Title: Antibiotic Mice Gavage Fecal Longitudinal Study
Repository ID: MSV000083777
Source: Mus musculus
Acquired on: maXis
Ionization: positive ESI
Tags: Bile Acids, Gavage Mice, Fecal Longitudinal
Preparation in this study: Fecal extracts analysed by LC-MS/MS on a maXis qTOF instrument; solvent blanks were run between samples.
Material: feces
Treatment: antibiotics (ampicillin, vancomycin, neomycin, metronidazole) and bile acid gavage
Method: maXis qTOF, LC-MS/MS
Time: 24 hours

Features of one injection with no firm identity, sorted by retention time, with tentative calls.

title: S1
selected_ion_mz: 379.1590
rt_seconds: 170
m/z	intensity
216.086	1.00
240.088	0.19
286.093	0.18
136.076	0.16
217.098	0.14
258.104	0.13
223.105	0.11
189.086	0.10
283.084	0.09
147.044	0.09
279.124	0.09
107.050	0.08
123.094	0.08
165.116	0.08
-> No confident formula. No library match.

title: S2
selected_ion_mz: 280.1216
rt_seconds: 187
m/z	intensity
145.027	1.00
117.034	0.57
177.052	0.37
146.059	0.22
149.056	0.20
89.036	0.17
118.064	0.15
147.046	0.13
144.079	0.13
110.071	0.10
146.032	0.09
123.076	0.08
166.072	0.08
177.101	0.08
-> Small ions: 144.079 C10H10N+, 118.064 C8H8N+. No confident formula. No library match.

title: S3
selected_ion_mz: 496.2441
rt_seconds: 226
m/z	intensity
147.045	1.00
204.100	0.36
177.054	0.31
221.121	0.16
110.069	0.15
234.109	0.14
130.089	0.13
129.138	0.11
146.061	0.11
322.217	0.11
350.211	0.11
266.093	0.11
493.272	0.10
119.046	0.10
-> Small ions: 129.138 C7H17N2+. No confident formula. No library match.

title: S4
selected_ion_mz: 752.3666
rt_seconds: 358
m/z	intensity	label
437.194	1.00
438.195	0.32
439.198	0.13
177.057	0.07	C7H13O3S+
231.058	0.07
438.268	0.07
577.355	0.06
191.042	0.06
148.006	0.06	C4H6NO3S+
178.056	0.06
161.055	0.06
175.080	0.06
338.262	0.06
281.123	0.05	C11H21O8+
-> Tentative composition C36H59NNaO12S+. This ion alone may not settle the call. (p = 0.61)

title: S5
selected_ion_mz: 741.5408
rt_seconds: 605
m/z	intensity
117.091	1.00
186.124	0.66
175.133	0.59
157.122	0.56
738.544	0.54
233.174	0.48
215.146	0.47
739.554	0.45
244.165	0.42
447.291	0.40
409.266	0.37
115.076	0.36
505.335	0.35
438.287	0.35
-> Small ions: 157.122 C9H17O2+, 117.091 C6H13O2+, 115.076 C6H11O2+. No confident formula. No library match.

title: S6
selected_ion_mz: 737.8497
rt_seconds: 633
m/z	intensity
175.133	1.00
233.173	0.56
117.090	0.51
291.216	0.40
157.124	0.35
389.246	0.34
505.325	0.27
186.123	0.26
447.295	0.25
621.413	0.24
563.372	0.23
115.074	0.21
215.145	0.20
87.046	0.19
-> No confident formula. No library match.
